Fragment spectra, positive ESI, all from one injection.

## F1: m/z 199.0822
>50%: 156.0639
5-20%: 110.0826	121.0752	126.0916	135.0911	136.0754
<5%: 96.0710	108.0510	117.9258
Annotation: Formula: undetermined. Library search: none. Retention time: 1.6 min.

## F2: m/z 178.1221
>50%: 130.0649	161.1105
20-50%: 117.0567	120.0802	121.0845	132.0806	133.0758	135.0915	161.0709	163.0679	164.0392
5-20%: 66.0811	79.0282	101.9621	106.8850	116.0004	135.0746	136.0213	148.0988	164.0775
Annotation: Formula: undetermined. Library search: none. Retention time: 1.5 min.

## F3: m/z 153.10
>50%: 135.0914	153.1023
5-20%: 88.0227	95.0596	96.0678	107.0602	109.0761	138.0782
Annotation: Formula: undetermined. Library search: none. Retention time: 1.2 min.

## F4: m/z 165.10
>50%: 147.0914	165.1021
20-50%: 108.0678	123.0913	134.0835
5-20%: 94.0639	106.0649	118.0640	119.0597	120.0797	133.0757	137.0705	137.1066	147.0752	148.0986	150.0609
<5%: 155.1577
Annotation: Formula: undetermined. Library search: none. Retention time: 1.3 min.

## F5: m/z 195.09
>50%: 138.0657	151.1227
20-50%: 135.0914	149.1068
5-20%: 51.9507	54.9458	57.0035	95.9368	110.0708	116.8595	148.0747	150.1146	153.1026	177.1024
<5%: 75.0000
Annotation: Formula: undetermined. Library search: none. Retention time: 1.6 min.

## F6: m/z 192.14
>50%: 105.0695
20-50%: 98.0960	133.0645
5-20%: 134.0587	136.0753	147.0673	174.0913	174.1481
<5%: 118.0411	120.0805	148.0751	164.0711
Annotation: Formula: undetermined. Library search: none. Retention time: 1.7 min.

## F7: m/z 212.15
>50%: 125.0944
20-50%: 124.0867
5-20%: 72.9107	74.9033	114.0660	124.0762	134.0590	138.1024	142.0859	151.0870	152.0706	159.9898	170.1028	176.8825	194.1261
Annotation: Formula: undetermined. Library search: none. Retention time: 1.4 min.

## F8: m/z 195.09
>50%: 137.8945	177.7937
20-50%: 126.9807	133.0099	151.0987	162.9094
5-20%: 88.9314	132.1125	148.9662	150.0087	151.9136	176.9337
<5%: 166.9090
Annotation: Formula: undetermined. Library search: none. Retention time: 0.8 min.

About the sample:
Instrument: LTQ Orbitrap XL
Preparation in this study: LC-HRMS/MS on LTQ Orbitrap XL, positive electrospray ionization mode.
Study design: Non-target screening of polar organic contaminants in Swiss wastewater effluent using high resolution MS/MS.
Method: positive mode, LTQ Orbitrap XL
Material: wastewater effluent
Data set: Characterising Swiss Wastewater with HR-MS/MS 2014
Accession: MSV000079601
